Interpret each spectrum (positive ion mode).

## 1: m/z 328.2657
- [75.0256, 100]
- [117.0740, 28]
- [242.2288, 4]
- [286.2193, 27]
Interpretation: Precursor loses C3H6 to 286.2193. Formula candidates: C19H38NOS+ (score 0.29, explains 84%). Retention 3.1 min.

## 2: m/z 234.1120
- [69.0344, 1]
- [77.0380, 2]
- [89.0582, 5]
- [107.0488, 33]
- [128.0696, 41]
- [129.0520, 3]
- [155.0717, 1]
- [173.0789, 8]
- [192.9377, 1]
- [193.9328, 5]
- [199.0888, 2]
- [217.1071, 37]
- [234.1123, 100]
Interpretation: The ion is C13H16NO3+. A better scan would help confirm this. Estimated probability 0.97. Retention 3.3 min.
Fragment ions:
  77.0380: C6H5+ (C7H11NO3 lost)
  107.0488: C7H7O+ (C6H9NO2 lost)
  128.0696: C6H10NO2+ (C7H6O lost)
  234.1123: C13H16NO3+ precursor

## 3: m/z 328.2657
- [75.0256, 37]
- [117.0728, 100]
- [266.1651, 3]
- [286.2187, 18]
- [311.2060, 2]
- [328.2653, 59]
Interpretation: Precursor loses C3H6 to 286.2187. Formula candidates: C19H38NOS+ (score 0.28, explains 70%). Retention 3.2 min.

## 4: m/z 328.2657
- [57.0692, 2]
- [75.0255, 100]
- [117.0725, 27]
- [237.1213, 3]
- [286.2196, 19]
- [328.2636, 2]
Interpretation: Precursor loses C3H6 to 286.2196. Formula candidates: C19H38NOS+ (score 0.31, explains 81%). Retention 3.2 min.

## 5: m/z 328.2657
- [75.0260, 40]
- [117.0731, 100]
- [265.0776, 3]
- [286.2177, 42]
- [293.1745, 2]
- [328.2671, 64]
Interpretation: Precursor loses C3H6 to 286.2177. Formula candidates: C19H38NOS+ (score 0.32, explains 72%). Retention 3.4 min.

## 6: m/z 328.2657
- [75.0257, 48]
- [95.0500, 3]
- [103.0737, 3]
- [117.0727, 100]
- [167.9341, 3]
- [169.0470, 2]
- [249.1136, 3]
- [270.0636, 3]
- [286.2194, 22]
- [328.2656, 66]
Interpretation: Precursor loses C3H6 to 286.2194. Formula candidates: C19H38NOS+ (score 0.57, explains 74%). Top candidate: [M+H]+ of C19H37NOS. If C19H38NOS+: peaks explained: 286.2194 C16H32NOS+, 117.0727 C6H13S+, 75.0257 C3H7S+. Retention 3.2 min.

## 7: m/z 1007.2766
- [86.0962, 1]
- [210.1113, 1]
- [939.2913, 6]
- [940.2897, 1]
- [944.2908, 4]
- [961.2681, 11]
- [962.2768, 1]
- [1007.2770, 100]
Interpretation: Precursor loses CH2O2 to 961.2681. Small ions: 86.0962 C5H12N+. Retention 3.3 min.

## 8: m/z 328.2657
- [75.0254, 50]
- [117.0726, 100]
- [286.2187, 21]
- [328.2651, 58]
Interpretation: Precursor loses C3H6 to 286.2187. Formula candidates: C19H38NOS+ (score 0.29, explains 77%). Retention 3.4 min.

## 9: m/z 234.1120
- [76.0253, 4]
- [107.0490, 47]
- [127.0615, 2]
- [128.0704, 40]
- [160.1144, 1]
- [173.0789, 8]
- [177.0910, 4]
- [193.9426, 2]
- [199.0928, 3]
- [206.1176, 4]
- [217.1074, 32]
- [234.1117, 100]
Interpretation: Tentative composition C13H16NO3+. Estimated probability 0.64. Retention 3.3 min.
Fragment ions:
  107.0490: C7H7O+ (C6H9NO2 lost)
  128.0704: C6H10NO2+ (C7H6O lost)
  177.0910: C11H13O2+ (C2H3NO lost)
  206.1176: C12H16NO2+ (CO lost)
  234.1117: C13H16NO3+ precursor

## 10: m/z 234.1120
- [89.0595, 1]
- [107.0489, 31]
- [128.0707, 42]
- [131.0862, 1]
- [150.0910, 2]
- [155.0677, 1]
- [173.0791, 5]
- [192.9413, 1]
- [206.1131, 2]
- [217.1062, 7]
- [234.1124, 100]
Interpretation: Tentative composition C13H16NO3+. Estimated probability 0.64. Retention 3.3 min.
Fragment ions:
  107.0489: C7H7O+ (C6H9NO2 lost)
  128.0707: C6H10NO2+ (C7H6O lost)
  150.0910: C9H12NO+ (C4H4O2 lost)
  234.1124: C13H16NO3+ precursor

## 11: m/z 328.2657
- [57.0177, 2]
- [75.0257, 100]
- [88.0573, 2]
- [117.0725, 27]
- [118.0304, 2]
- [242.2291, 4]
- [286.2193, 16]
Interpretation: Precursor loses C3H6 to 286.2193. Formula candidates: C19H38NOS+ (score 0.28, explains 73%). Retention 3.4 min.

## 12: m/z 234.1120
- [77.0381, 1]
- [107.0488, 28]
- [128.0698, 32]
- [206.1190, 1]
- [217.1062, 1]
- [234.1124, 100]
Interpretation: Tentative composition C13H16NO3+. Estimated probability 0.64. Retention 3.2 min.
Fragment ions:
  107.0488: C7H7O+ (C6H9NO2 lost)
  128.0698: C6H10NO2+ (C7H6O lost)
  234.1124: C13H16NO3+ precursor

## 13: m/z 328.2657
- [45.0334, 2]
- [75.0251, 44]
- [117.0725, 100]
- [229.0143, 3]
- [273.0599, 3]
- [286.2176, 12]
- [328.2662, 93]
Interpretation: Precursor loses C3H6 to 286.2176. Formula candidates: C19H38NOS+ (score 0.29, explains 70%). Retention 3.3 min.

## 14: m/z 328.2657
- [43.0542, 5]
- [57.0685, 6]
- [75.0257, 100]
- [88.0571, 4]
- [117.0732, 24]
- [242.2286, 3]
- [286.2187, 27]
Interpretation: Precursor loses C3H6 to 286.2187. Small ions: 43.0542 C3H7+. Formula candidates: C19H38NOS+ (score 0.36, explains 67%). Retention 3.3 min.

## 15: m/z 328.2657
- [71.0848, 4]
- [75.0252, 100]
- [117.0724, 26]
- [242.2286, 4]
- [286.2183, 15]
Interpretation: Precursor loses C3H6 to 286.2183. Formula candidates: C19H38NOS+ (score 0.29, explains 88%). Retention 3.4 min.

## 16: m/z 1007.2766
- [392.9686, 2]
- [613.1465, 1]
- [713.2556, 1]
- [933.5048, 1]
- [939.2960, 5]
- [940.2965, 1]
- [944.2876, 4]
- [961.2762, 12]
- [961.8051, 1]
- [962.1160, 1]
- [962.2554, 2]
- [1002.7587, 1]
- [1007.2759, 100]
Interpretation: Precursor loses CH3NO to 962.2554, CH2O2 to 961.2762. Retention 3.3 min.

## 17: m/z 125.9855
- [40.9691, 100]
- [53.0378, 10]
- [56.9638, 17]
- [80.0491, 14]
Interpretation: Reads as inorganic or metal-containing ion. A better scan would help confirm this. Estimated probability 0.73. Retention 3.4 min.

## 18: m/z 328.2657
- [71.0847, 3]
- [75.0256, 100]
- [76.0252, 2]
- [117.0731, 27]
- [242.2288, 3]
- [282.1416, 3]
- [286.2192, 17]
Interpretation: Precursor loses C3H6 to 286.2192. Formula candidates: C19H38NOS+ (score 0.28, explains 69%). Retention 3.2 min.

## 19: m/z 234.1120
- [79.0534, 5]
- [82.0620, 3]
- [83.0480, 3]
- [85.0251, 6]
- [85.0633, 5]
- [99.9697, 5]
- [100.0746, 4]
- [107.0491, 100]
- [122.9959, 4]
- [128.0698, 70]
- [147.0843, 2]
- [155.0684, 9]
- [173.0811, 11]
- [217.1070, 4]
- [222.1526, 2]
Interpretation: Tentative composition C13H16NO3+. Estimated probability 0.64. Retention 3.3 min.
Fragment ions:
  79.0534: C6H7+ (C7H9NO3 lost)
  100.0746: C5H10NO+ (C8H6O2 lost)
  107.0491: C7H7O+ (C6H9NO2 lost)
  128.0698: C6H10NO2+ (C7H6O lost)

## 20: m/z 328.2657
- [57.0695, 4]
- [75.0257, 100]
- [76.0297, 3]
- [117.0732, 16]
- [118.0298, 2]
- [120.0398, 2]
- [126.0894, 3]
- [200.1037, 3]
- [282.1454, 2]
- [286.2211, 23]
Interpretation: Formula candidates: C19H38NOS+ (score 0.34, explains 72%). Retention 3.2 min.

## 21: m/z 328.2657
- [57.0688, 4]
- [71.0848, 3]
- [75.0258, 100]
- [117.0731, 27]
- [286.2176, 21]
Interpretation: Formula candidates: C19H38NOS+ (score 0.52, explains 92%). Top candidate: [M+H]+ of C19H37NOS. If C19H38NOS+: fragments: 286.2176 C16H32NOS+, 117.0731 C6H13S+, 75.0258 C3H7S+. Retention 3.4 min.

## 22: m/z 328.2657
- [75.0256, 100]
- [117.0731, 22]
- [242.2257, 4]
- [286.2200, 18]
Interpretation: Precursor loses C3H6 to 286.2200. Formula candidates: C19H38NOS+ (score 0.31, explains 75%). Retention 3.3 min.

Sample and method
Sample origin: Penicillium atrosanguineum
Instrument: 6545 Q-TOF LC/MS
Study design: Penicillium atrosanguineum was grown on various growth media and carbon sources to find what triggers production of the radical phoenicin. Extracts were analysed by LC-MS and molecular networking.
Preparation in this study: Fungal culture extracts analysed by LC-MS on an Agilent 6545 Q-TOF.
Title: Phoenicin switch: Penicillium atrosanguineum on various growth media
